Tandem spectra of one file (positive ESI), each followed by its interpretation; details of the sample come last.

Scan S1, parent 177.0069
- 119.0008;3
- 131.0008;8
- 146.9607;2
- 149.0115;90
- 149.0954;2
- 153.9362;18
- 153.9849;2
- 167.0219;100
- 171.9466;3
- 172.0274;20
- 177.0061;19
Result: Likely metal adduct ion. Retention 853 s.

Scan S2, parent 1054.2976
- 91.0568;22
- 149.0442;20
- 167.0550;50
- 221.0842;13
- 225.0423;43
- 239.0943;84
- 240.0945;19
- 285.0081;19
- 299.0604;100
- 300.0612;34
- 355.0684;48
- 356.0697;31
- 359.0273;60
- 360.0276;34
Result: Likely siloxane background ion. Retention 781 s.

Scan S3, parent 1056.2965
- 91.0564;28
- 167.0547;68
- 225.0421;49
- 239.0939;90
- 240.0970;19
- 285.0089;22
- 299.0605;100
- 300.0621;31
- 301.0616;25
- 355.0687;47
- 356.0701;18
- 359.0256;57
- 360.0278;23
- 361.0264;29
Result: Likely siloxane background ion. Retention 753 s.

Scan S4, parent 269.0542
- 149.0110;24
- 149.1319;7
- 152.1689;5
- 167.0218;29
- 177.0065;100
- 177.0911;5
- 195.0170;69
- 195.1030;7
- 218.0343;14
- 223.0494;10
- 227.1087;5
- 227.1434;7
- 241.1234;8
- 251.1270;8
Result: Likely metal adduct ion. Retention 888 s.

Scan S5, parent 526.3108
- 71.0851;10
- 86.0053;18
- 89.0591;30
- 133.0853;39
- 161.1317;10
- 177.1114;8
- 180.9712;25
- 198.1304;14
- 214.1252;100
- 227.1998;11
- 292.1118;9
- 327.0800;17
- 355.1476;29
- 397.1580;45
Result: Fragments with one fitting formula: 161.1317 C12H17+, 133.0853 C6H13O3+, 89.0591 C4H9O2+, 71.0851 C5H11+. Often a marker: 133.0853 (polyethylene glycol unit), 89.0591 (polyethylene glycol unit); isomers are possible. No formula scored well. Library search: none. Retention 657 s.

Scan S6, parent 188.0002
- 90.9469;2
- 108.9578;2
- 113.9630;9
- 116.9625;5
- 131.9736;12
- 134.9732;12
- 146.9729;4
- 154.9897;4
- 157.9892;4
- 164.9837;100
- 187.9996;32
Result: Likely inorganic or metal-containing ion. Retention 847 s.

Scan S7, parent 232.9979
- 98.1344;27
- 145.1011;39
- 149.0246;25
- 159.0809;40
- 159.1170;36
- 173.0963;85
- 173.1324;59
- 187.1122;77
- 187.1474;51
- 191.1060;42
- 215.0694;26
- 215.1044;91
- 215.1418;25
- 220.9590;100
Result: No formula scored well. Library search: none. Retention 857 s.

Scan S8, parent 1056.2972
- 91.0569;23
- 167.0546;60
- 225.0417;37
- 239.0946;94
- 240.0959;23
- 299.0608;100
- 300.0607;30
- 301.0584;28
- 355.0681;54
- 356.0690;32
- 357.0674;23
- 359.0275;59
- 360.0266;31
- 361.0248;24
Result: Likely siloxane background ion. Retention 801 s.

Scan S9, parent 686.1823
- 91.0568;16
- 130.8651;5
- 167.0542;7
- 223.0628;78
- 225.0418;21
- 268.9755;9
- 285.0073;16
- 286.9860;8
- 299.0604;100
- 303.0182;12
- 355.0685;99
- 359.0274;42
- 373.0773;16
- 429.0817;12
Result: Likely siloxane background ion. Retention 727 s.

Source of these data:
Source given for the study: environmental samples
Acquired on: LTQ Orbitrap Elite
Study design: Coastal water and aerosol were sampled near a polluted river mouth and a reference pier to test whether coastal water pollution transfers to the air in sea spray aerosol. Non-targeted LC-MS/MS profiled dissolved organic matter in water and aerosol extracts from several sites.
This injection: method: LC-MS/MS positive mode, LTQ Orbitrap Elite; site: Imperial Beach; setting: surf zone; extract: PPL solid-phase extraction; material: seawater or river water; latitude and longitude as deposited: 32.58 N, 117.13 W
Project: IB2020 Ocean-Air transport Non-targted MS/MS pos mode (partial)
